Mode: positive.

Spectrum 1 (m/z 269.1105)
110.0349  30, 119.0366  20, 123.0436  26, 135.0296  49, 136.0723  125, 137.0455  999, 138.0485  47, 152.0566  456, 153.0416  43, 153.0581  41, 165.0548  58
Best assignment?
Candidate ion formulas, none certain: C12H17N2O5+, score 0.16. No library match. Retention 0.8 min.

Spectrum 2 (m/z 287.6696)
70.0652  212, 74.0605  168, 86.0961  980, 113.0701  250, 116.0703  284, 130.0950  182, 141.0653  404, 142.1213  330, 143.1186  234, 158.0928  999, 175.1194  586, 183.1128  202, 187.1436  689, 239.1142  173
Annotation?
By mass alone: 86.0961 C5H12N+, 74.0605 C3H8NO+, 70.0652 C4H8N+. Often a marker: 86.0961 (leucine or isoleucine immonium), 70.0652 (proline immonium); isomers are possible. Formula: undetermined. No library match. Retention 1.4 min.

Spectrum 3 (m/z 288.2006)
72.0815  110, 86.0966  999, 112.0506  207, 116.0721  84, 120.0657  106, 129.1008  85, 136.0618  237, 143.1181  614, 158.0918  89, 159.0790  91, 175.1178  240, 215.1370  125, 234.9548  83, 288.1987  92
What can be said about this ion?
By mass alone: 116.0721 C5H10NO2+, 86.0966 C5H12N+, 72.0815 C4H10N+. Often a marker: 86.0966 (leucine or isoleucine immonium); isomers are possible. Formula: undetermined. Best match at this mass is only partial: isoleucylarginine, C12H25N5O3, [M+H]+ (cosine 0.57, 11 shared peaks). Retention 1.6 min.

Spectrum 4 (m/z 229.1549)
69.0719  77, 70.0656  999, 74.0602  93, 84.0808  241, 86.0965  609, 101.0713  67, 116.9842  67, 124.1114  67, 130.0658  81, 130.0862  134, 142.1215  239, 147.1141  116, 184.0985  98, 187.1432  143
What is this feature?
Precursor loses C2H2O to 187.1432. Fragment formulas: 187.1432 C9H19N2O2+, 142.1215 C8H16NO+, 130.0862 C6H12NO2+, 86.0965 C5H12N+, 84.0808 C5H10N+, 70.0656 C4H8N+. C11H21N2O3+; most likely C11H20N2O3 as [M+H]+. No structure assigned. Class: Carboxylic acids and derivatives. Retention 1.9 min.

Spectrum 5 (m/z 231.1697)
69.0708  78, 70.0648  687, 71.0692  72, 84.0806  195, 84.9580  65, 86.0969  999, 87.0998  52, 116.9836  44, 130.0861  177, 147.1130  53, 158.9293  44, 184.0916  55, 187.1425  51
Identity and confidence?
Tentatively H-Ile-Val-OH, CCC(C)C(N)C(=O)NC(C(=O)O)C(C)C or a related isomer (C11H22N2O3, [M+H]+). Class: Carboxylic acids and derivatives. This scan alone may not settle the call. Retention 1.9 min.
Possible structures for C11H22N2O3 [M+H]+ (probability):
- H-Ile-Val-OH, CCC(C)C(N)C(=O)NC(C(=O)O)C(C)C 0.10
- Leucylvaline, CC(C)CC(N)C(=O)NC(C(=O)O)C(C)C 0.08
- not listed 0.82

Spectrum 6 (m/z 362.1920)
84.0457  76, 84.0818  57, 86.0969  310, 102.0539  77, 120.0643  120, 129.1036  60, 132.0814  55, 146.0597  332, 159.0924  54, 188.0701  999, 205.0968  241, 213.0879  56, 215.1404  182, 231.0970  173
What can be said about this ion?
By mass alone: 129.1036 C6H13N2O+, 120.0643 C4H10NO3+, 102.0539 C4H8NO2+, 86.0969 C5H12N+, 84.0457 C4H6NO+. Often a marker: 86.0969 (leucine or isoleucine immonium); isomers are possible. Formula: undetermined. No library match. Retention 2.2 min.

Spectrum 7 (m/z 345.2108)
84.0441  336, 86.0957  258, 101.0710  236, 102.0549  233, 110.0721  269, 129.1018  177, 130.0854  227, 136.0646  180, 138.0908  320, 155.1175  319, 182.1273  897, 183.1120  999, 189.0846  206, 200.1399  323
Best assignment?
Fragments: 183.1120 C9H15N2O2+, 182.1273 C9H16N3O+. Tentatively Gln-Val-Val, CC(C)C(NC(=O)C(NC(=O)C(N)CCC(N)=O)C(C)C)C(=O)O or a related isomer (C15H28N4O5, [M+H]+). Retention 2.5 min.
Possible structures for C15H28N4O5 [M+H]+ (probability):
- Gln-Val-Val, CC(C)C(NC(=O)C(NC(=O)C(N)CCC(N)=O)C(C)C)C(=O)O 0.39
- not listed 0.61

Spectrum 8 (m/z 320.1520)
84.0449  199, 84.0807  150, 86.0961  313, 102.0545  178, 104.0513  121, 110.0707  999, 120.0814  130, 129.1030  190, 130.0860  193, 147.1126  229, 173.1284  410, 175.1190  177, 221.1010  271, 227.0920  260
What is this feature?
By mass alone: 102.0545 C4H8NO2+, 86.0961 C5H12N+, 84.0807 C5H10N+, 84.0449 C4H6NO+. Often a marker: 86.0961 (leucine or isoleucine immonium), 84.0807 (lysine or pipecolate immonium), 84.0449 (glutamate or glutamine fragment); isomers are possible. Formula: undetermined. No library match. Retention 2.5 min.

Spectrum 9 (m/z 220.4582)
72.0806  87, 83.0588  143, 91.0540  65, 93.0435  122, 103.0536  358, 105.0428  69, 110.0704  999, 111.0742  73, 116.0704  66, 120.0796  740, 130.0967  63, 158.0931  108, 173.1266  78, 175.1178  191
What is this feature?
Formula: undetermined. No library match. Retention 2.6 min.

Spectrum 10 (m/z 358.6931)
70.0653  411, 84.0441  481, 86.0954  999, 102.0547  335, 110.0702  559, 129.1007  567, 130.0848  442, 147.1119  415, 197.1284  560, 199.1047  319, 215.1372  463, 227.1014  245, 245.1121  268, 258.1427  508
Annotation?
By mass alone: 102.0547 C4H8NO2+, 86.0954 C5H12N+, 70.0653 C4H8N+. Often a marker: 86.0954 (leucine or isoleucine immonium), 70.0653 (proline immonium); isomers are possible. Formula: undetermined. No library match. Retention 2.7 min.

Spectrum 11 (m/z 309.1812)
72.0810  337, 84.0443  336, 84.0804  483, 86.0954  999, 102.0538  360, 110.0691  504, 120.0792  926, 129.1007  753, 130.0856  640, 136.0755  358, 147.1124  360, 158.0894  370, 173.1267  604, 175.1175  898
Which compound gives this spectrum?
Best ion formula, uncertain: C16H25N2O4+. This spectrum alone may not be enough to confirm it. Retention 2.8 min.

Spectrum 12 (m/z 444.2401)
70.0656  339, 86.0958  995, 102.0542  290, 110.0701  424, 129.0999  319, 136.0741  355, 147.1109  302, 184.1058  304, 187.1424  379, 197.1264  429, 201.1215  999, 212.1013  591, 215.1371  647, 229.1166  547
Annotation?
By mass alone: 147.1109 C6H15N2O2+, 102.0542 C4H8NO2+, 86.0958 C5H12N+, 70.0656 C4H8N+. Often a marker: 86.0958 (leucine or isoleucine immonium), 70.0656 (proline immonium); isomers are possible. Formula: undetermined. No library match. Retention 2.8 min.

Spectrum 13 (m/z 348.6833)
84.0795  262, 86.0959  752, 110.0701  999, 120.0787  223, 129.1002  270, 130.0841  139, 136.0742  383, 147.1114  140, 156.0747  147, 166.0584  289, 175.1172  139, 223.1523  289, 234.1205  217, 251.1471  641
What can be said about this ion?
By mass alone: 147.1114 C6H15N2O2+, 86.0959 C5H12N+, 84.0795 C5H10N+. Often a marker: 86.0959 (leucine or isoleucine immonium), 84.0795 (lysine or pipecolate immonium); isomers are possible. Formula: undetermined. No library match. Retention 2.9 min.

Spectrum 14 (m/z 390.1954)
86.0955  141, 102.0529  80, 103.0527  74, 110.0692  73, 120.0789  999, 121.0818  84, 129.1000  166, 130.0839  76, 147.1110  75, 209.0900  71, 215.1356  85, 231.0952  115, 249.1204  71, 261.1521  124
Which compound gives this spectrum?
Precursor loses C5H7NO3 to 261.1521. By mass alone: 147.1110 C6H15N2O2+, 86.0955 C5H12N+. Formula: undetermined. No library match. Retention 2.9 min.

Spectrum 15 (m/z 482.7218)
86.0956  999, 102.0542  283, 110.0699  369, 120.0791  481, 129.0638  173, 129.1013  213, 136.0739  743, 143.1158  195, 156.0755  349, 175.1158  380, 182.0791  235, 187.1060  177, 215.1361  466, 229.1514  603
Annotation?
By mass alone: 102.0542 C4H8NO2+, 86.0956 C5H12N+. Often a marker: 86.0956 (leucine or isoleucine immonium); isomers are possible. Formula: undetermined. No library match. Retention 2.9 min.

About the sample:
Organism or sample type: Mus musculus
Mass spectrometer: maXis
Study design: Untargeted LC-MS/MS metabolomics of mouse samples from a study of type I and type II natural killer T cells in non-alcoholic steatohepatitis.
Preparation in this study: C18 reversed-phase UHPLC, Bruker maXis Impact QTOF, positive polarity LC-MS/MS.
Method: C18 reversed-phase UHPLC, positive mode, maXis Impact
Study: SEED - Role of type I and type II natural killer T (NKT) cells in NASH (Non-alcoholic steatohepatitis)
